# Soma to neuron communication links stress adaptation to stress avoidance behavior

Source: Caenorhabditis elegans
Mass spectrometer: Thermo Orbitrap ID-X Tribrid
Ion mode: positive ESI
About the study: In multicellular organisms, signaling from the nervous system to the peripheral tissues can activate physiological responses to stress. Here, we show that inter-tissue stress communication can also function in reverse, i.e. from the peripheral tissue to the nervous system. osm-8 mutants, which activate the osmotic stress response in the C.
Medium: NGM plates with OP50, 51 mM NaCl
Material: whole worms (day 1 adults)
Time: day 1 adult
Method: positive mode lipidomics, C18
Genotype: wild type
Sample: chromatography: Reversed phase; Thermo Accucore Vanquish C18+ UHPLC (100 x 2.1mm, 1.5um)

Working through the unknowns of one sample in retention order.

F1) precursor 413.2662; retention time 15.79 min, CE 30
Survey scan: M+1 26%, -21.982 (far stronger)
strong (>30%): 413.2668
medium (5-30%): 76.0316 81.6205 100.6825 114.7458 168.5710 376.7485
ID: Ion formula C24H38NaO4+; adduct and structure open. A better scan would help confirm this.

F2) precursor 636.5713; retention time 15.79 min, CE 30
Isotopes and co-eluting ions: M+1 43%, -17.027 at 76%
strong (>30%): 95.0854 [C7H11+] 109.1006 [C8H13+] 121.1015 [C9H13+] 202.8801
ID: C43H74NO2+; most likely C43H70O2 as [M+NH4]+. No structure assigned. (p = 0.72).
Candidates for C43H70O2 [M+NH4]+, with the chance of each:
  29% CCCCCC=CCC=CCCCCC(=O)OC1CCC2(C)C(=CCC3C2CCC2(C)C(C(C)C=CC(C)C(C)C)CCC32)C1
  3% CCCCC=CCC=CCCCCC(=O)OC1CCC2(C)C(=CCC3C2CCC2(C)C(C(C)C=CC(CC)C(C)C)CCC32)C1
  68% something else

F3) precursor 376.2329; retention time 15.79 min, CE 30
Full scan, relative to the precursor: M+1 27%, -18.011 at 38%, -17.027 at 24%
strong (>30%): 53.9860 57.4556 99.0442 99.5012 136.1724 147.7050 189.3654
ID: Best ion formula, uncertain: C18H34NO7+. A better scan would help confirm this. Some main peaks are unassigned, so the spectrum may be mixed.

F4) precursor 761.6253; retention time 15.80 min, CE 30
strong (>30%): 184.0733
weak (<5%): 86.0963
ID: Probably PC O-35:1, C43H86NO7P, as [M+H]+. What was isolated is the M+1 isotope of that ion. (p = 0.86) The spectrum may be mixed.

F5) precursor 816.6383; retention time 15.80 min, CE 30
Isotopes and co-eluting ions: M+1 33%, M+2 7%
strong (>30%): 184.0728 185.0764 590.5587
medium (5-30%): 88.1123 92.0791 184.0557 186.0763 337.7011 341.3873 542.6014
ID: Best ion formula, uncertain: C46H89NO8P+. What was isolated is the M+2 isotope of that ion.

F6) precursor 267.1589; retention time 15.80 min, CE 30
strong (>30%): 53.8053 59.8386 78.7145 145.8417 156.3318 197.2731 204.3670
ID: Best ion formula, uncertain: C15H23O4+. A better scan would help confirm this. Some main peaks are unassigned, so the spectrum may be mixed.

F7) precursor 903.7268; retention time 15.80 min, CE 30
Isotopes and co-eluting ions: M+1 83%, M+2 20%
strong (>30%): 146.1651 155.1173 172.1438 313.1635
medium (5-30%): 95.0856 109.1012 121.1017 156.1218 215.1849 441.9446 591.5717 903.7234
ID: Fragments with one fitting formula: 172.1438 C8H18N3O+, 155.1173 C8H15N2O+, 146.1651 C7H20N3+, 109.1012 C8H13+, 95.0856 C7H11+.

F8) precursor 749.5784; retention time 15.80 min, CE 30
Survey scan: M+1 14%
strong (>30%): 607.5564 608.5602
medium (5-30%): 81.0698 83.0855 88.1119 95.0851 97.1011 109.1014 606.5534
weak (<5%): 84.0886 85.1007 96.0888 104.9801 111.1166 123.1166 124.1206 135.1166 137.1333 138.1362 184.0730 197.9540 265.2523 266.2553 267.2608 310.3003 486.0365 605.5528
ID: Fragments with one fitting formula: 109.1014 C8H13+, 97.1011 C7H13+, 95.0851 C7H11+, 88.1119 C5H14N+, 83.0855 C6H11+, 81.0698 C6H9+.
